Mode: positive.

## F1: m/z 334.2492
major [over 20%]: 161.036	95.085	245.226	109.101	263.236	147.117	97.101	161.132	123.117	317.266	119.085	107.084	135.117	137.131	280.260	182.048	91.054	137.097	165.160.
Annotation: By mass alone: 161.132 C12H17+, 147.117 C11H15+, 135.117 C10H15+, 123.117 C9H15+, 119.085 C9H11+, 109.101 C8H13+, 97.101 C7H13+, 95.085 C7H11+, 91.054 C7H7+. Possible markers: 91.054 (benzyl or tropylium). Tentative formulas, best first: C17H37NO3P+ 0.08. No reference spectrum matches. Eluted at 920 s.

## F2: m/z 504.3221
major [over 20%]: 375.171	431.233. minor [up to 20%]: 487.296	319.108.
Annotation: Ion formula probably C29H47NO4P+. Eluted at 923 s.
Peaks:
319.108 C17H20O4P+ loss of C12H27N
375.171 C21H28O4P+ loss of C8H19N
431.233 C25H36O4P+ loss of C4H11N
487.296 C29H44O4P+ loss of NH3
Ranked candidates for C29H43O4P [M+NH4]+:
0.47 CC(C)(C)c1cc2c(c(C(C)(C)C)c1)OP(=O)(O)Oc1c(cc(C(C)(C)C)cc1C(C)(C)C)C2
0.53 none of these

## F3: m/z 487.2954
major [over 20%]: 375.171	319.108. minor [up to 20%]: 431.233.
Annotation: [M+H]+ of C29H43O4P; best candidate, uncertain: CC(C)(C)c1cc2c(c(C(C)(C)C)c1)OP(=O)(O)Oc1c(cc(C(C)(C)C)cc1C(C)(C)C)C2. Class: Organic phosphoric acids and derivatives. Eluted at 923 s.
Peaks:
319.108 C17H20O4P+ loss of C12H24
375.171 C21H28O4P+ loss of C8H16
431.233 C25H36O4P+ loss of C4H8
Ranked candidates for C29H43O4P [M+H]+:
0.54 CC(C)(C)c1cc2c(c(C(C)(C)C)c1)OP(=O)(O)Oc1c(cc(C(C)(C)C)cc1C(C)(C)C)C2
0.04 CC(C)(C)c1ccc2c(C(C)(C)C)c1Cc1c(C(C)(C)C)ccc(c1C(C)(C)C)OP(=O)(O)O2
0.04 COP1(=O)Oc2c(cc(C(C)(C)C)cc2C(C)(C)C)-c2cc(C(C)(C)C)cc(C(C)(C)C)c2O1
0.04 CC(C)(C)c1cc2c(c(C(C)(C)C)c1)Cc1c(cc(C(C)(C)C)cc1C(C)(C)C)OP(=O)(O)O2
0.34 none of these

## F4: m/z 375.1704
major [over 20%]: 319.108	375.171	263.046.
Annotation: Ion formula probably C21H28O4P+. Possibly formed in the source. Eluted at 924 s.
Peaks:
263.046 C13H12O4P+ loss of C8H16
319.108 C17H20O4P+ loss of C4H8
375.171 C21H28O4P+ (precursor)

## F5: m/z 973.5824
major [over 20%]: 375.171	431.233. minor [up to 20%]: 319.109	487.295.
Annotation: Ion formula probably C58H87O8P2+. Eluted at 926 s.
Peaks:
319.109 C17H20O4P+
375.171 C21H28O4P+
431.233 C25H36O4P+
Ranked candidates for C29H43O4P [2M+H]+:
0.30 CC(C)(C)c1cc2c(c(C(C)(C)C)c1)OP(=O)(O)Oc1c(cc(C(C)(C)C)cc1C(C)(C)C)C2
0.70 none of these

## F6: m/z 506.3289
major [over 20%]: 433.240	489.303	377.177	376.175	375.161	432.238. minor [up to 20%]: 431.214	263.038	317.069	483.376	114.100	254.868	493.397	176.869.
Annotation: Mass differences fit NH3 to 489.303. No confident formula. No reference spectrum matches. Eluted at 926 s.

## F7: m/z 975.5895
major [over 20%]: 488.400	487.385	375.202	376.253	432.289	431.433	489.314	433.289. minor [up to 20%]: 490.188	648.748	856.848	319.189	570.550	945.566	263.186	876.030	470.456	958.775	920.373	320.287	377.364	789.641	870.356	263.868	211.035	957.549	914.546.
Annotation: Ion formula probably C58H87O8P2+. The selected precursor is its M+2 isotope peak. Eluted at 933 s.

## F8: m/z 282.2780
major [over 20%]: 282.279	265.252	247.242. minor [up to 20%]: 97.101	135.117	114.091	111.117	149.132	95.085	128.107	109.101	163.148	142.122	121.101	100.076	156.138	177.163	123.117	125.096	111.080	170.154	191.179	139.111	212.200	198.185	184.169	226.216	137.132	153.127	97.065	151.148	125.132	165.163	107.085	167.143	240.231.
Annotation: A weak lead: FA 18:1 amide, C18H35NO, [M+H]+. Eluted at 937 s.
Peaks:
95.085 C7H11+ loss of C11H25NO
97.065 C6H9O+ loss of C12H27N
97.101 C7H13+ loss of C11H23NO
100.076 C5H10NO+ loss of C13H26
107.085 C8H11+ loss of C10H25NO
109.101 C8H13+ loss of C10H23NO
111.080 C7H11O+ loss of C11H25N
111.117 C8H15+ loss of C10H21NO
114.091 C6H12NO+ loss of C12H24
121.101 C9H13+ loss of C9H23NO
123.117 C9H15+ loss of C9H21NO
125.096 C8H13O+ loss of C10H23N
125.132 C9H17+ loss of C9H19NO
128.107 C7H14NO+ loss of C11H22
135.117 C10H15+ loss of C8H21NO
137.132 C10H17+ loss of C8H19NO
139.111 C9H15O+ loss of C9H21N
142.122 C8H16NO+ loss of C10H20
149.132 C11H17+ loss of C7H19NO
151.148 C11H19+ loss of C7H17NO
153.127 C10H17O+ loss of C8H19N
156.138 C9H18NO+ loss of C9H18
165.163 C12H21+ loss of C6H15NO
167.143 C11H19O+ loss of C7H17N
170.154 C10H20NO+ loss of C8H16
184.169 C11H22NO+ loss of C7H14
198.185 C12H24NO+ loss of C6H12
212.200 C13H26NO+ loss of C5H10
226.216 C14H28NO+ loss of C4H8
240.231 C15H30NO+ loss of C3H6
247.242 C18H31+ loss of H2O + NH3
265.252 C18H33O+ loss of NH3
282.279 C18H36NO+ (precursor)

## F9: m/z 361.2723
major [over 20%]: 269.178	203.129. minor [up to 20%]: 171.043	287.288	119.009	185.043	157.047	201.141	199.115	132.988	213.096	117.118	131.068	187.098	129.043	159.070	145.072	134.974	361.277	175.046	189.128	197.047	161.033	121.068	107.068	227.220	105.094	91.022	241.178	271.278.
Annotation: Ion formula probably C23H37O3+. Much of the strong signal is not assigned to this ion. Eluted at 944 s.

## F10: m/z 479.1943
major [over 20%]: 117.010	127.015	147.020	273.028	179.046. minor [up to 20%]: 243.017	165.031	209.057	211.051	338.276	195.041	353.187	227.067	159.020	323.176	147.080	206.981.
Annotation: C21H37O8P2+; most likely C21H36O8P2 as [M+H]+. No structure assigned. Eluted at 944 s.
Peaks:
127.015 C2H8O4P+
147.020 C5H8O3P+
147.080 C10H11O+
159.020 C6H8O3P+
165.031 C5H10O4P+
179.046 C6H12O4P+
195.041 C6H12O5P+
206.981 C2H9O7P2+
209.057 C7H14O5P+
211.051 C10H12O3P+
243.017 C6H13O6P2+
273.028 C7H15O7P2+
323.176 C18H28O3P+ loss of C3H9O5P
353.187 C19H30O4P+ loss of C2H7O4P
Ranked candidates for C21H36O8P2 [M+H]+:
0.13 COP(=O)(OC)OCC1(CO)COP(Oc2ccc(C(C)(C)C)cc2C(C)(C)C)OC1 (in silico)
0.87 none of these

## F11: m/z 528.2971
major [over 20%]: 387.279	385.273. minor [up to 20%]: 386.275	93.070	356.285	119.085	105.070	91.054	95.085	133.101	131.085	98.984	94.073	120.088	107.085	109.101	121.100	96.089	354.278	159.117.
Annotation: Ion formula probably C27H45NO7P+. The selected precursor is its M+2 isotope peak. Eluted at 949 s.

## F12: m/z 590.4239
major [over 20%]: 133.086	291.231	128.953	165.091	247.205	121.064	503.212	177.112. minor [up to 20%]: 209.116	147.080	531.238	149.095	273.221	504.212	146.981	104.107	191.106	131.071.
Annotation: Tentatively CCCCCCCCCc1ccc(OCCOCCOCCOCCOCCOCCOCCOCCO)cc1 or a related isomer (C31H56O9, [M+NH4]+). Eluted at 961 s.
Peaks:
121.064 C8H9O+
131.071 C6H11O3+
147.080 C10H11O+
149.095 C10H13O+
165.091 C10H13O2+
191.106 C12H15O2+
209.116 C12H17O3+
247.205 C17H27O+
273.221 C19H29O+
291.231 C19H31O2+
Ranked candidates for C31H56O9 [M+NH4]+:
0.40 CCCCCCCCCc1ccc(OCCOCCOCCOCCOCCOCCOCCOCCO)cc1
0.08 CCCCCCC(C)(C)c1ccc(OCCOCCOCCOCCOCCOCCOCCOCCO)cc1
0.04 CCCCC(CCCC)c1ccc(OCCOCCOCCOCCOCCOCCOCCOCCO)cc1
0.04 CCC(C)CCC(CC)c1ccc(OCCOCCOCCOCCOCCOCCOCCOCCO)cc1
0.44 none of these

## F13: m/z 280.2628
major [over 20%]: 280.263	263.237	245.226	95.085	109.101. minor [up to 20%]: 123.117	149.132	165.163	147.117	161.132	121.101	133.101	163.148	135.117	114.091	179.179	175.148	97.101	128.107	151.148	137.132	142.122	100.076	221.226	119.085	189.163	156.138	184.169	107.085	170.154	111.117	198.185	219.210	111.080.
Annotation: A weak lead: FA 18:2 amide, C18H33NO, [M+H]+. Eluted at 971 s.
Peaks:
95.085 C7H11+ loss of C11H23NO
97.101 C7H13+ loss of C11H21NO
100.076 C5H10NO+ loss of C13H24
107.085 C8H11+ loss of C10H23NO
109.101 C8H13+ loss of C10H21NO
111.080 C7H11O+ loss of C11H23N
111.117 C8H15+ loss of C10H19NO
114.091 C6H12NO+ loss of C12H22
119.085 C9H11+ loss of C9H23NO
121.101 C9H13+ loss of C9H21NO
123.117 C9H15+ loss of C9H19NO
128.107 C7H14NO+ loss of C11H20
133.101 C10H13+ loss of C8H21NO
135.117 C10H15+ loss of C8H19NO
137.132 C10H17+ loss of C8H17NO
142.122 C8H16NO+ loss of C10H18
147.117 C11H15+ loss of C7H19NO
149.132 C11H17+ loss of C7H17NO
151.148 C11H19+ loss of C7H15NO
156.138 C9H18NO+ loss of C9H16
163.148 C12H19+ loss of C6H15NO
165.163 C12H21+ loss of C6H13NO
170.154 C10H20NO+ loss of C8H14
179.179 C13H23+ loss of C5H11NO
184.169 C11H22NO+ loss of C7H12
198.185 C12H24NO+ loss of C6H10
219.210 C16H27+ loss of C2H7NO
221.226 C16H29+ loss of C2H5NO
245.226 C18H29+ loss of H2O + NH3
263.237 C18H31O+ loss of NH3
280.263 C18H34NO+ (precursor)

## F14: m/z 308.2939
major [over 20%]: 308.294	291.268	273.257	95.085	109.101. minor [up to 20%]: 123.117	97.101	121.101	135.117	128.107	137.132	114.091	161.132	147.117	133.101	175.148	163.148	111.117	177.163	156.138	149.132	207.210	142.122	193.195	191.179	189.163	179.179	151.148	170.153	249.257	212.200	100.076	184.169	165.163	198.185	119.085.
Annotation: Likely the lipid FA 20:2 amide (C20H37NO, [M+H]+). Eluted at 972 s.
Peaks:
95.085 C7H11+
97.101 C7H13+
100.076 C5H10NO+
109.101 C8H13+ loss of C12H25NO
111.117 C8H15+ loss of C12H23NO
114.091 C6H12NO+ loss of C14H26
119.085 C9H11+ loss of C11H27NO
121.101 C9H13+ loss of C11H25NO
123.117 C9H15+ loss of C11H23NO
128.107 C7H14NO+ loss of C13H24
133.101 C10H13+ loss of C10H25NO
135.117 C10H15+ loss of C10H23NO
137.132 C10H17+ loss of C10H21NO
142.122 C8H16NO+ loss of C12H22
147.117 C11H15+ loss of C9H23NO
149.132 C11H17+ loss of C9H21NO
151.148 C11H19+ loss of C9H19NO
156.138 C9H18NO+ loss of C11H20
161.132 C12H17+ loss of C8H21NO
163.148 C12H19+ loss of C8H19NO
165.163 C12H21+ loss of C8H17NO
170.153 C10H20NO+ loss of C10H18
177.163 C13H21+ loss of C7H17NO
179.179 C13H23+ loss of C7H15NO
184.169 C11H22NO+ loss of C9H16
191.179 C14H23+ loss of C6H15NO
193.195 C14H25+ loss of C6H13NO
198.185 C12H24NO+ loss of C8H14
207.210 C15H27+ loss of C5H11NO
212.200 C13H26NO+ loss of C7H12
249.257 C18H33+ loss of C2H5NO
273.257 C20H33+ loss of H2O + NH3
291.268 C20H35O+ loss of NH3
308.294 C20H38NO+ (precursor)

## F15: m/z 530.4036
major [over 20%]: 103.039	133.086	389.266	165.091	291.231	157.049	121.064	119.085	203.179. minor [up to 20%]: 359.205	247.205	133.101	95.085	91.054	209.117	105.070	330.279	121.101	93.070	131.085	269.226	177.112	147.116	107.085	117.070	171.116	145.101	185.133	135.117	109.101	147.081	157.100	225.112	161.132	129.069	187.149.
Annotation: C29H56NO7+; most likely C29H52O7 as [M+NH4]+. No structure assigned. Eluted at 975 s.
Peaks:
91.054 C7H7+
93.070 C7H9+
95.085 C7H11+
103.039 C4H7O3+
105.070 C8H9+
107.085 C8H11+
109.101 C8H13+
117.070 C9H9+
119.085 C9H11+
121.064 C8H9O+
121.101 C9H13+
129.069 C10H9+
131.085 C10H11+
133.101 C10H13+
135.117 C10H15+
145.101 C11H13+
147.081 C10H11O+
147.116 C11H15+
157.049 C7H9O4+
157.100 C12H13+
161.132 C12H17+
165.091 C10H13O2+
171.116 C13H15+
185.133 C14H17+
187.149 C14H19+
203.179 C15H23+
209.117 C12H17O3+
225.112 C12H17O4+
247.205 C17H27O+
269.226 C20H29+
291.231 C19H31O2+
359.205 C18H31O7+ loss of C11H25N
Ranked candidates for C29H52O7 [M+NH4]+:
0.07 CCCCCCCCCc1ccc(OCCOCCOCCOCCOCCOCCOCC)cc1
0.03 CCCCCCCCCCCc1ccc(OCCOCCOCCOCCOCCOCCO)cc1 (in silico)
0.03 CC(C)OCCOCCOCCOCCOCCOCCOc1ccc(C(C)(C)CC(C)(C)C)cc1 (in silico)
0.87 none of these

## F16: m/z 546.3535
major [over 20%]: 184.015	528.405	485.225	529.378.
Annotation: Composition C28H53NO7P+; not identified further. This scan alone may not settle the call. Much of the strong signal is not assigned to this ion. Eluted at 988 s.

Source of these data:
Species: Mus musculus
Acquired on: LTQ Orbitrap Velos
Extract: MPLEx chloroform/methanol, lipid phase
Time: 2 days
Material: brain cortex
Treatment: mock (PBS)
Method: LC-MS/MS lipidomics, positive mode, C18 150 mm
Strain: C57BL/6J
Data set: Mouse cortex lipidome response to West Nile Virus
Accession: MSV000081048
